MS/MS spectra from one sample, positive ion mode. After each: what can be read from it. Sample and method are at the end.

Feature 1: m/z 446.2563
'87.044': 10 "C4H7O2+" | '113.060': 9 "C6H9O2+" | '127.076': 15 "C7H11O2+" | '128.079': 6 | '135.081': 12 "C9H11O+" | '141.091': 100 "C8H13O2+" | '143.070': 19 "C7H11O3+" | '159.102': 5 "C8H15O3+" | '193.123': 12 "C12H17O2+" | '243.123': 4 "C12H19O5+"
-> Best ion formula, uncertain: C25H36NO6+. This scan alone may not settle the call. RT 282 s.
Chance of each structure for C25H32O6 [M+NH4]+: Cc1ccc(C2OC(C(O)CO)C3OC(c4ccc(C)c(C)c4)OC(C)C3O2)cc1C, p=8%; Cc1ccc(C2OC3COC(c4ccc(C(C)C)cc4)OC3C(C(O)CO)O2)cc1C, p=6%; Cc1ccc(C2OCC3OC(c4ccc(C(C)C)cc4)OC(C(O)CO)C3O2)cc1C, p=3%; something else, p=83%

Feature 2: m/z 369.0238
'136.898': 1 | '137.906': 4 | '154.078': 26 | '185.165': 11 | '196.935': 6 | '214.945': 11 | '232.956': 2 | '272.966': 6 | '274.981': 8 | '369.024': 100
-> Likely inorganic or metal-containing ion. RT 251 s.

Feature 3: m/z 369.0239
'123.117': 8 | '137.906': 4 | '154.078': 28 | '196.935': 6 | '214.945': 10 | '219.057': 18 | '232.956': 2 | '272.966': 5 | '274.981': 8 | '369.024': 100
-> Likely inorganic or metal-containing ion. This scan alone may not settle the call. RT 305 s.

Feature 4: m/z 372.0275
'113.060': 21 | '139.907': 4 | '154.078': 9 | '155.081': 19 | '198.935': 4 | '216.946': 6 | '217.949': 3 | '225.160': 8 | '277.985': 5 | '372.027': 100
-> Likely inorganic or metal-containing ion. RT 251 s.

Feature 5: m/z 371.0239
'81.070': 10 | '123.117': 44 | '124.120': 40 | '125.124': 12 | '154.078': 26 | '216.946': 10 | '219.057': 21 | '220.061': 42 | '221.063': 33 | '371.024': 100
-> Likely inorganic or metal-containing ion. This scan alone may not settle the call. RT 283 s.

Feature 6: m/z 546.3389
'83.049': 4 | '88.039': 2 | '113.060': 100 "C6H9O2+" | '127.075': 75 "C7H11O2+" | '143.070': 5 "C7H11O3+" | '173.096': 3 | '175.097': 2 | '255.171': 17 "C13H23N2O3+" | '385.234': 2 | '399.249': 2
-> Ion C26H48N3O9+, likely [M+NH4]+ of C26H44N2O9; structure open. This ion alone may not settle the call. RT 293 s.

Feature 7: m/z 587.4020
'113.060': 100 "C6H9O2+" | '168.138': 6 "C10H18NO+" | '185.165': 35 "C10H21N2O+" | '247.202': 8 "C12H27N2O3+" | '255.170': 6 "C13H23N2O3+" | '315.228': 5 "C16H31N2O4+" | '395.302': 17 | '457.339': 5 "C23H45N4O5+" | '525.365': 4 | '587.402': 3 "precursor"
-> Ion C29H55N4O8+, likely [M+H]+ of C29H54N4O8; structure open. RT 258 s.

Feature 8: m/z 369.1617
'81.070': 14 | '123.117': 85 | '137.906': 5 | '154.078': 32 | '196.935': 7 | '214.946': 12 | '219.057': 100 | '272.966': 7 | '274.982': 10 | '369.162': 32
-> Ranked ion formulas (unconfirmed): C23H26ClO2+ (68% of fragment height). Under C23H26ClO2+: fragments: 219.057 C13H12ClO+, 123.117 C9H15+, 81.070 C6H9+. RT 285 s.

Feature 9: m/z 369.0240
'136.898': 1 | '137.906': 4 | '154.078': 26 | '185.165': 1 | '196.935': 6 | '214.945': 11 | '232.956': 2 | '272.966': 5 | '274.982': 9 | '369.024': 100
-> Likely inorganic or metal-containing ion. RT 257 s.

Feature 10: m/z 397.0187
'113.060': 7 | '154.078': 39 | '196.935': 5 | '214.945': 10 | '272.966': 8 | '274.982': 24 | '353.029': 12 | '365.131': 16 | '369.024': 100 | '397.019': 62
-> Ranked ion formulas (unconfirmed): C19H14BrN2O3+ (82% of fragment height). Losses from the precursor: CO to 369.024, CO2 to 353.029. Small ions: 113.060 C6H9O2+. RT 277 s.

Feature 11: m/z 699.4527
'113.060': 100 "C6H9O2+" | '127.075': 10 "C7H11O2+" | '168.139': 4 | '185.165': 31 "C10H21N2O+" | '255.171': 10 "C13H23N2O3+" | '315.228': 4 "C16H31N2O4+" | '359.255': 6 "C18H35N2O5+" | '395.302': 27 | '525.364': 4 | '569.392': 4
-> Best ion formula, uncertain: C35H63N4O10+. RT 312 s.

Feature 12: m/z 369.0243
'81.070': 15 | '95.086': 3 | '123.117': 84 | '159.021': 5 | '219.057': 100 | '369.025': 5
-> Likely inorganic or metal-containing ion. This scan alone may not settle the call. RT 282 s.

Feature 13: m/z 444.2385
'87.044': 4 "C4H7O2+ (*OC(=O)C(=C)C)" | '135.081': 7 "C9H11O+" | '143.070': 100 "C7H11O3+ (*CC(O)COC(=O)C(=C)C)" | '161.096': 2 | '173.096': 40 "C12H13O+" | '191.107': 82 "C12H15O2+ (*C(C)(C)c1ccc(OCC2CO2)cc1)" | '277.143': 16 "C16H21O4+ (*C(C)(C)c1ccc(OCC(O)COC(=O)C(=C)C)cc1)"
-> Likely C=C(C)C(=O)OCC(O)COc1ccc(C(C)(C)c2ccc(OCC3CO3)cc2)cc1 (C25H30O6, [M+NH4]+). Likely class: Benzene and substituted derivatives. RT 291 s.
Chance of each structure for C25H30O6 [M+NH4]+: C=C(C)C(=O)OCC(O)COc1ccc(C(C)(C)c2ccc(OCC3CO3)cc2)cc1, p=73%; something else, p=27%

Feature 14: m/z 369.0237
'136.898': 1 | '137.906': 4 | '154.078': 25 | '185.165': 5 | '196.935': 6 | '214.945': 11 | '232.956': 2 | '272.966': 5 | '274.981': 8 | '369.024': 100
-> Likely inorganic or metal-containing ion. RT 264 s.

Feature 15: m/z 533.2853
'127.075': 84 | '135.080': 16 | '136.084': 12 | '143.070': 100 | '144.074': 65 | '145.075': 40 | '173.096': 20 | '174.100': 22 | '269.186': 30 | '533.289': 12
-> Small ions: 143.070 C7H11O3+. RT 302 s.

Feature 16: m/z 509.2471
'113.060': 23 "C6H9O2+" | '212.165': 5 "C12H22NO2+" | '255.171': 3 | '277.153': 6 "C13H22N2NaO3+" | '319.199': 7 "C16H28N2NaO3+" | '321.179': 47 "C15H26N2NaO4+" | '363.226': 5 "C18H32N2NaO4+" | '407.216': 100 | '423.210': 7 "C19H32N2NaO7+ (loss of C4H6O2)" | '509.247': 84 "precursor"
-> Ion C23H38N2NaO9+, likely [M+Na]+ of C23H38N2O9; structure open. Likely class: Carboxylic acids and derivatives. RT 268 s.

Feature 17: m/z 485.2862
'88.039': 13 "C3H6NO2+" | '123.081': 13 "C8H11O+" | '142.159': 10 "C9H20N+" | '195.102': 12 "C11H15O3+" | '212.165': 15 "C12H22NO2+" | '213.112': 18 "C11H17O4+" | '229.191': 17 "C12H25N2O2+" | '255.170': 100 "C13H23N2O3+" | '273.181': 17 "C13H25N2O4+" | '485.286': 19 "precursor"
-> Best ion formula, uncertain: C24H41N2O8+. RT 273 s.

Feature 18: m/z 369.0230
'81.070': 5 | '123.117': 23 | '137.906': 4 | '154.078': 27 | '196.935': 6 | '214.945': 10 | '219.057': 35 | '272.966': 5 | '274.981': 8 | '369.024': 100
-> Likely inorganic or metal-containing ion. This scan alone may not settle the call. RT 286 s.

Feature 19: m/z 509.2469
'113.060': 13 "C6H9O2+" | '250.142': 7 "C12H21NNaO3+" | '321.179': 6 "C15H26N2NaO4+" | '336.178': 100 "C16H27NNaO5+" | '339.190': 4 | '407.216': 14 "C19H32N2NaO6+" | '509.247': 22 "precursor"
-> Ion C23H38N2NaO9+, likely [M+Na]+ of C23H38N2O9; structure open. This scan alone may not settle the call. RT 255 s.

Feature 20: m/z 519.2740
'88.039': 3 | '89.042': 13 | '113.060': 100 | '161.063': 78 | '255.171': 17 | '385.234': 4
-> Ranked ion formulas (unconfirmed): C24H43N2O8S+ (100% of fragment height). Small ions: 113.060 C6H9O2+. RT 304 s.

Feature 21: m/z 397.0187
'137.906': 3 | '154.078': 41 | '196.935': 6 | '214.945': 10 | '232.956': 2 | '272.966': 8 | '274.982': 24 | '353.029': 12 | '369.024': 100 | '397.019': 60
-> Ranked ion formulas (unconfirmed): C19H14BrN2O3+ (90% of fragment height). Losses from the precursor: CO to 369.024, CO2 to 353.029. RT 256 s.

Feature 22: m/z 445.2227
'87.044': 45 "C4H7O2+" | '88.039': 2 | '113.060': 100 "C6H9O2+" | '127.075': 2 | '135.044': 6 "C8H7O2+" | '143.070': 18 "C7H11O3+" | '155.107': 15 "C9H15O2+" | '173.096': 11 "C12H13O+" | '255.170': 7 | '317.207': 3
-> Ion C25H33O7+, likely [M+H]+ of C25H32O7; structure open. Likely class: Benzene and substituted derivatives. RT 258 s.
Chance of each structure for C25H32O7 [M+H]+: C=C(C)C(=O)OCC(O)COc1ccc(C(C)(C)c2ccc(OCC(O)CO)cc2)cc1 (in silico), p=10%; something else, p=90%

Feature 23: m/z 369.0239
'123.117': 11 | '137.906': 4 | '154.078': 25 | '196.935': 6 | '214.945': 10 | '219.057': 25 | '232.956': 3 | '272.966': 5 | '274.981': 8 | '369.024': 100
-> Likely inorganic or metal-containing ion. This scan alone may not settle the call. RT 292 s.

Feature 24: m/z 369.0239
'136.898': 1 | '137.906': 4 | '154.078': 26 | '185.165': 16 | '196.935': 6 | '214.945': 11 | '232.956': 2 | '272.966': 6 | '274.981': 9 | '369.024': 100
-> Likely inorganic or metal-containing ion. RT 270 s.

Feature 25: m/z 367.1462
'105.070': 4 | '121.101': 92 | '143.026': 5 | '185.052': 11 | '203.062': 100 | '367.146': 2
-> Ranked ion formulas (unconfirmed): C21H20FN2O3+ (100% of fragment height). Small ions: 121.101 C9H13+. RT 266 s.

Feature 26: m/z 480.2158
'125.060': 12 "C7H9O2+" | '127.075': 100 "C7H11O2+" | '128.079': 38 | '131.049': 5 "C9H7O+" | '135.044': 8 "C8H7O2+" | '143.070': 12 "C7H11O3+" | '167.026': 20 "C9H8ClO+" | '173.096': 16 "C12H13O+" | '185.036': 5 "C9H10ClO2+" | '227.083': 11 "C12H16ClO2+"
-> Ion C25H35ClNO6+, likely [M+NH4]+ of C25H31ClO6; structure open. This scan alone may not settle the call. RT 306 s.
Chance of each structure for C25H31ClO6 [M+NH4]+: C=C(C)C(=O)OCC(O)COc1ccc(C(C)(C)c2ccc(OCC(O)CCl)cc2)cc1 (in silico), p=17%; something else, p=83%

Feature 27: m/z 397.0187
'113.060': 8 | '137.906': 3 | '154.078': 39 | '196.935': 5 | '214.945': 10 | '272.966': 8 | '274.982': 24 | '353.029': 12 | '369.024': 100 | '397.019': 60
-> Ranked ion formulas (unconfirmed): C19H14BrN2O3+ (94% of fragment height). Losses from the precursor: CO to 369.024, CO2 to 353.029. RT 262 s.

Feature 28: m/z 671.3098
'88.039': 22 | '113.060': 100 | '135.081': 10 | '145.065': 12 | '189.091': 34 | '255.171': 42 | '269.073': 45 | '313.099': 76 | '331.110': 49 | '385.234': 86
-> Small ions: 135.081 C9H11O+, 113.060 C6H9O2+, 88.039 C3H6NO2+. RT 286 s.

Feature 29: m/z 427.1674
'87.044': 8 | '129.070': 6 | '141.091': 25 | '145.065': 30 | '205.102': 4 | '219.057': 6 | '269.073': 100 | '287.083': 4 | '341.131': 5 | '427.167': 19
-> Ranked ion formulas (unconfirmed): C24H28O5P+ (100% of fragment height). Small ions: 141.091 C8H13O2+, 129.070 C10H9+, 87.044 C4H7O2+. RT 266 s.

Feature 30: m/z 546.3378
'113.060': 91 "C6H9O2+" | '127.075': 9 "C7H11O2+" | '135.080': 13 "C9H11O+" | '143.070': 88 "C7H11O3+" | '159.065': 21 "C7H11O4+" | '171.101': 100 "C9H15O3+" | '173.096': 27 "C12H13O+" | '191.106': 11 "C12H15O2+" | '255.170': 11 "C13H23N2O3+" | '385.233': 9 "C19H33N2O6+"
-> Ion C26H48N3O9+, likely [M+NH4]+ of C26H44N2O9; structure open. This ion alone may not settle the call. RT 281 s.

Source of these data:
Sample origin: Homo sapiens
MS platform: Q Exactive
Sample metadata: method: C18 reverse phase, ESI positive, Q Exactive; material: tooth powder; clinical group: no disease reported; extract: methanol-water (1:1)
Dataset: phase2 1000 teeth
Tags: Teeth, Stains
MassIVE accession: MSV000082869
